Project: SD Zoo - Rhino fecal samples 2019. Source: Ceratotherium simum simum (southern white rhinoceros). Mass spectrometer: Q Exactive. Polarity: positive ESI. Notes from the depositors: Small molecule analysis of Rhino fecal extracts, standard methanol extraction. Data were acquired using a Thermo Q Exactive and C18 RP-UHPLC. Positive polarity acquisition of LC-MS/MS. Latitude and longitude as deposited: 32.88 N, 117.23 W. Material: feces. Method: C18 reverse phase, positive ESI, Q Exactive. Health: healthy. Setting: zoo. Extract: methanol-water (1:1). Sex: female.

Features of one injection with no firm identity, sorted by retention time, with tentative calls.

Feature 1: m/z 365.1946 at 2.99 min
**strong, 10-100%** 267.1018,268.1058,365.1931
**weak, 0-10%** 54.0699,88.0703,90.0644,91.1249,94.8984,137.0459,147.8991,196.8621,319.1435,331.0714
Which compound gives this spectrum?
Best ion formula, uncertain: C18H30NaO6+. This scan alone may not settle the call.

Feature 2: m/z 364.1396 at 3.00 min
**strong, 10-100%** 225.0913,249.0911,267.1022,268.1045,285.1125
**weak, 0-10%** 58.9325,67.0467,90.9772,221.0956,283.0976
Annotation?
Likely formula C18H18O7 ([M+NH4]+, ion C18H22NO7+). This scan alone may not settle the call. (p = 0.87).
Assigned peaks: 221.0956 C16H13O+ (C2H9NO6 lost) | 225.0913 C15H13O2+ (C3H9NO5 lost) | 249.0911 C17H13O2+ (CH9NO5 lost) | 267.1022 C17H15O3+ (CH7NO4 lost) | 283.0976 C17H15O4+ (CH7NO3 lost) | 285.1125 C17H17O4+ (CH5NO3 lost)
Possible structures for C18H18O7 [M+NH4]+ (probability): 0.10 Inumakilactone B, C=CC1OC(=O)C=C2C3(C)C4OC4C(O)C4(C)C(=O)OC(C43)C3OC213 | 0.03 Icacenone, O=C1CC2C(CC3OC(=O)C4C3C23COC4(O)C(O)C3)c2occc21 | 0.03 O=C(O)CCCC1=C(CCCC(=O)O)C(=O)c2c(O)cccc2C1=O | 0.84 none of these

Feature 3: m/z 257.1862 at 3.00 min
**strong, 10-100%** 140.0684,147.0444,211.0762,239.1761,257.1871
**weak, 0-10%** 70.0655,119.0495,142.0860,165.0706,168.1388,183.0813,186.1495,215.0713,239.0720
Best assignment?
Best ion formula, uncertain: C13H25N2O3+. This scan alone may not settle the call.

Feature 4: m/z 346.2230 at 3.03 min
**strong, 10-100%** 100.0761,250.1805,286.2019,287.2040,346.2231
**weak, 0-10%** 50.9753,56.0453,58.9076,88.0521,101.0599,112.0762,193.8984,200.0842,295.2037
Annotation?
Likely formula C17H31NO6 ([M+H]+, ion C17H32NO6+). (p = 0.73).
Assigned peaks: 100.0761 C5H10NO+ | 101.0599 C5H9O2+ | 112.0762 C6H10NO+ | 250.1805 C15H24NO2+ (C2H8O4 lost) | 286.2019 C15H28NO4+ (C2H4O2 lost) | 346.2231 C17H32NO6+ precursor

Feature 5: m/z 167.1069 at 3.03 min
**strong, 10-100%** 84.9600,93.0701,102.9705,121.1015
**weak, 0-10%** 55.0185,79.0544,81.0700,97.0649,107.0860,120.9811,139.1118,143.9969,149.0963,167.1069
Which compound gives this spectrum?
The ion is C10H15O2+. Much of the strong signal is not assigned to this ion.

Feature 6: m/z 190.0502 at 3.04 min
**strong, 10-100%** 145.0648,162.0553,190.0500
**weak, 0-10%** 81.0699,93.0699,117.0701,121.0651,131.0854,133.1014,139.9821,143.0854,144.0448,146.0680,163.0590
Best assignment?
[M+H]+ of C10H7NO3; best candidate, uncertain: Kynurenic acid, O=C(O)c1cc(=O)c2ccccc2[nH]1. Class: Quinolines and derivatives. (p = 0.52).
Assigned peaks: 144.0448 C9H6NO+ (CH2O2 lost) | 162.0553 C9H8NO2+ (CO lost) | 190.0500 C10H8NO3+ precursor
Possible structures for C10H7NO3 [M+H]+ (probability): 0.52 Kynurenic acid, O=C(O)c1cc(=O)c2ccccc2[nH]1 | 0.07 8-hydroxy-2-quinolinecarboxylic acid, O=C(O)c1ccc2cccc(O)c2n1 | 0.41 none of these

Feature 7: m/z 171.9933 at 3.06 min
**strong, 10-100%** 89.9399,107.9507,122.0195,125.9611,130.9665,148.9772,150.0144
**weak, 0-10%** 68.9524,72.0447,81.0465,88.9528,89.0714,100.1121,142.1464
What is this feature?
Reads as inorganic or metal-containing ion. (p = 0.80)

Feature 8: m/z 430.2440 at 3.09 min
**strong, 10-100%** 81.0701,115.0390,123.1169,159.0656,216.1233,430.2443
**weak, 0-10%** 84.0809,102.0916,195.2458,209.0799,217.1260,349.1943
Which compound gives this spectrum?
[M+H]+ of C21H35NO8, probably COC(=O)CCC(=O)OCCN1C(C)(C)CC(OC(=O)CCC(=O)OC)CC1(C)C. Class: Carboxylic acids and derivatives. (p = 0.77).
Assigned peaks: 81.0701 C6H9+ | 84.0809 C5H10N+ tetrahydropyridinium (piperidine type) | 102.0916 C5H12NO+ | 115.0390 C5H7O3+ (piece *C(=O)CCC(=O)OC) | 123.1169 C9H15+ | 159.0656 C7H11O4+ (piece *CCOC(=O)CCC(=O)OC) | 216.1233 C10H18NO4+ | 430.2443 C21H36NO8+ precursor
Possible structures for C21H35NO8 [M+H]+ (probability): 0.77 COC(=O)CCC(=O)OCCN1C(C)(C)CC(OC(=O)CCC(=O)OC)CC1(C)C | 0.23 none of these

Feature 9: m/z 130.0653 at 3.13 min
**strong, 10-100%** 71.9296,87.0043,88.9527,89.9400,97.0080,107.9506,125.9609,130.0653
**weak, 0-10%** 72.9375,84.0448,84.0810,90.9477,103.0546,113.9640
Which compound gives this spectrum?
Best ion formula, uncertain: C9H8N+. Much of the strong signal is not assigned to this ion.

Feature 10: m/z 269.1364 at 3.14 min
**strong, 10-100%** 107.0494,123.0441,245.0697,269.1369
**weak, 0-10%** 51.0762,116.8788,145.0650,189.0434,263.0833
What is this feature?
Best ion formula, uncertain: C12H22NaO5+. Another ion of the same compound would help confirm this. (p = 0.58).
Assigned peaks: 107.0494 C7H7O+ (C5H15NaO4 lost) | 123.0441 C7H7O2+ (C5H15NaO3 lost) | 145.0650 C10H9O+ (C2H13NaO4 lost) | 269.1369 C12H22NaO5+ precursor

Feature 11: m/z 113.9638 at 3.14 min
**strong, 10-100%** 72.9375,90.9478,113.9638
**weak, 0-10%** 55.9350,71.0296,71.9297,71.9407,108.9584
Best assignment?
Likely iron adduct ion: FeC2H4NO+. (p = 0.97)

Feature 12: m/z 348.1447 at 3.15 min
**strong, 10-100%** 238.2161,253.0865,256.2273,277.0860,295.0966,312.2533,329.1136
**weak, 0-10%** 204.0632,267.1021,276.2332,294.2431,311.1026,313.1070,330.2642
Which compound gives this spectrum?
Likely formula C18H18O6 ([M+NH4]+, ion C18H22NO6+). (p = 0.85).
Assigned peaks: 253.0865 C16H13O3+ (C2H9NO3 lost) | 267.1021 C17H15O3+ (CH7NO3 lost) | 277.0860 C18H13O3+ (H9NO3 lost) | 295.0966 C18H15O4+ (2 H2O + NH3 lost) | 313.1070 C18H17O5+ (H2O + NH3 lost)
Possible structures for C18H18O6 [M+NH4]+ (probability): 0.12 O=C(O)CCc1ccc(O)c(-c2cc(CCC(=O)O)ccc2O)c1 | 0.88 none of these

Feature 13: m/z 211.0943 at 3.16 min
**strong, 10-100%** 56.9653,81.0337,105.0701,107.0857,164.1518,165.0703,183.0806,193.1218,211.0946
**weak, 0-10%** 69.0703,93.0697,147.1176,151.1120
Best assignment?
Best ion formula, uncertain: C9H16NaO4+. This scan alone may not settle the call.

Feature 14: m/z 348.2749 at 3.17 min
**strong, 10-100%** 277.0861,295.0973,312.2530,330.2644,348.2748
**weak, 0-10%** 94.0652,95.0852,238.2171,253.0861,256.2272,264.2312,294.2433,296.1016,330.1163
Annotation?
Likely formula C18H37NO5 ([M+H]+, ion C18H38NO5+). (p = 0.97).
Assigned peaks: 94.0652 C6H8N+ | 95.0852 C7H11+ | 238.2171 C15H28NO+ (C3H10O4 lost) | 256.2272 C15H30NO2+ (C3H8O3 lost) | 294.2433 C18H32NO2+ (3 H2O lost) | 312.2530 C18H34NO3+ (2 H2O lost) | 330.2644 C18H36NO4+ (H2O lost) | 348.2748 C18H38NO5+ precursor
Possible structures for C18H37NO5 [M+H]+ (probability): 0.18 OCCCCCCCCCCCCC(O)C1NC(CO)C(O)C1O | 0.13 Broussonetine M, OCCCC(O)CCCCCCCCCC1NC(CO)C(O)C1O | 0.08 OCCCCC(O)CCCCCCCCC1NC(CO)C(O)C1O | 0.61 none of these

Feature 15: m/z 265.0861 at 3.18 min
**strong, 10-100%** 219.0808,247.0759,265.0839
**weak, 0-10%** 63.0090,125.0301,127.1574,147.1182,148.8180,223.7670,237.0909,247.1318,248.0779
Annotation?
Mass differences fit H2O to 247.0759, CH2O2 to 219.0808. Candidate ion formulas, none certain: C17H13O3+, score 0.95. Under C17H13O3+: fragment formulas: 247.0759 C17H11O2+, 237.0909 C16H13O2+, 219.0808 C16H11O+. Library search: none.

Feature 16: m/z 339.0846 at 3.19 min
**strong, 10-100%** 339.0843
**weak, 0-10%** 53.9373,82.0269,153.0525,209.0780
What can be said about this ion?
Best ion formula, uncertain: C17H16NaO6+.

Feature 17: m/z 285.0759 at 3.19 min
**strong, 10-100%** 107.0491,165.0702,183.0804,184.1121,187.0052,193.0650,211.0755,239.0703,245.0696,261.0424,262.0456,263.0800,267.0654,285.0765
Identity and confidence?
The ion is C16H13O5+. This scan alone may not settle the call.

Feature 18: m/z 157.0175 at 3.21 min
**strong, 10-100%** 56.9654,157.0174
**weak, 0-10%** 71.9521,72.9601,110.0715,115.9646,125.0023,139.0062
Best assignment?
Reads as inorganic or metal-containing ion. (p = 0.80)

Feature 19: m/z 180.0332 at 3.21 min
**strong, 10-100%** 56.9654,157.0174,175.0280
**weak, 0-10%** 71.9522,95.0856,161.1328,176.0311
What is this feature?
Likely calcium adduct ion: CaC7H10NO2+. (p = 0.60)

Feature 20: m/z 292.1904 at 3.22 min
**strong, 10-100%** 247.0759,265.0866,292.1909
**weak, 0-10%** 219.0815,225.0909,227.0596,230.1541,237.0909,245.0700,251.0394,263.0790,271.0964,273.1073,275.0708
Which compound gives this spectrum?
Formula: undetermined. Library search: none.

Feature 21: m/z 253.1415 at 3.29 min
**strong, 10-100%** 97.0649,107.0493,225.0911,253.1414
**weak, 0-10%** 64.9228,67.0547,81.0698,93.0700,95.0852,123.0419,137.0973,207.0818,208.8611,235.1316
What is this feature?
Best ion formula, uncertain: C12H22NaO4+. The call may need more than this one scan. (p = 0.75).
Assigned peaks: 67.0547 C5H7+ (C7H15NaO4 lost) | 81.0698 C6H9+ (C6H13NaO4 lost) | 93.0700 C7H9+ (C5H13NaO4 lost) | 95.0852 C7H11+ (C5H11NaO4 lost) | 97.0649 C6H9O+ (C6H13NaO3 lost) | 107.0493 C7H7O+ (C5H15NaO3 lost) | 123.0419 C5H8NaO2+ (C7H14O2 lost) | 137.0973 C9H13O+ (C3H9NaO3 lost) | 235.1316 C12H20NaO3+ (H2O lost) | 253.1414 C12H22NaO4+ precursor

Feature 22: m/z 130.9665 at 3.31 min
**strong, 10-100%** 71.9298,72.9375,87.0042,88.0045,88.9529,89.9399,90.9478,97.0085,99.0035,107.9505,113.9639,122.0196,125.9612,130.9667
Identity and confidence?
Likely iron adduct ion: FeC2H5NO2+. (p = 0.97)

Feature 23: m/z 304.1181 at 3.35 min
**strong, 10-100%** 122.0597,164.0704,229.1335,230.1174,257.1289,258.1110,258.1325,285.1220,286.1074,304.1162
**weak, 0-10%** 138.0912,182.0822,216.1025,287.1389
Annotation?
Mass differences fit H2O to 286.1074, C2H2O3 to 230.1174. By mass alone: 138.0912 C8H12NO+, 122.0597 C7H8NO+. Formula: undetermined. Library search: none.

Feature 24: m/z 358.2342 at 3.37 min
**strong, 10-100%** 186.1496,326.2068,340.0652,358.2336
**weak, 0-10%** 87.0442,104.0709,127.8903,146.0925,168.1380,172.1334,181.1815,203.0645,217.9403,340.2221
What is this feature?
Best ion formula, uncertain: C17H32N3O5+. This scan alone may not settle the call.

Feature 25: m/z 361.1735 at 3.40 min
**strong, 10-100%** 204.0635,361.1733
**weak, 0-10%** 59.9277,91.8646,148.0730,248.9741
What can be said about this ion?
Best ion formula, uncertain: C17H26N2NaO5+. (p = 0.89).
Assigned peaks: 148.0730 C7H11NNaO+ | 204.0635 C9H11NNaO3+ (C8H15NO2 lost) | 361.1733 C17H26N2NaO5+ precursor

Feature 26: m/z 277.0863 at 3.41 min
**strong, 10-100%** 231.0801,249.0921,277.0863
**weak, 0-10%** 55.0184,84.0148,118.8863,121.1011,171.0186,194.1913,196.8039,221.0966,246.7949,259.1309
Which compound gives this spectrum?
Likely formula C18H12O3 ([M+H]+, ion C18H13O3+). (p = 0.73).
Assigned peaks: 55.0184 C3H3O+ | 221.0966 C16H13O+ (C2O2 lost) | 231.0801 C17H11O+ (CH2O2 lost) | 249.0921 C17H13O2+ (CO lost) | 277.0863 C18H13O3+ precursor
Possible structures for C18H12O3 [M+H]+ (probability): 0.24 Tanshinone I, Cc1coc2c1C(=O)C(=O)c1c-2ccc2c(C)cccc12 | 0.76 none of these

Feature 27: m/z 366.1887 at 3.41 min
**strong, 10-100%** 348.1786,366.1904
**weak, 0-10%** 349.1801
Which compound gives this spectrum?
Best ion formula, uncertain: C17H29NNaO6+. (p = 0.54).
Assigned peaks: 348.1786 C17H27NNaO5+ (H2O lost) | 366.1904 C17H29NNaO6+ precursor

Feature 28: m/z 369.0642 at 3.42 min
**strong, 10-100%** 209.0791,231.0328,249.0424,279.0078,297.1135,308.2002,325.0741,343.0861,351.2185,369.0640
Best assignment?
Reads as metal adduct ion. This scan alone may not settle the call. (p = 0.72)

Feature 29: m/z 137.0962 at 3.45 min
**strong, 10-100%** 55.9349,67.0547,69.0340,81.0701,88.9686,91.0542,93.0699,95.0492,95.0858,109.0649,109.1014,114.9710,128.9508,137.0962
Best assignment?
The ion is C9H13O+. (p = 1.00).
Assigned peaks: 67.0547 C5H7+ (C4H6O lost) | 69.0340 C4H5O+ (C5H8 lost) | 81.0701 C6H9+ (C3H4O lost) | 91.0542 C7H7+ (C2H6O lost) | 93.0699 C7H9+ (C2H4O lost) | 95.0492 C6H7O+ (C3H6 lost) | 95.0858 C7H11+ (C2H2O lost) | 109.0649 C7H9O+ (C2H4 lost) | 109.1014 C8H13+ (CO lost) | 137.0962 C9H13O+ precursor
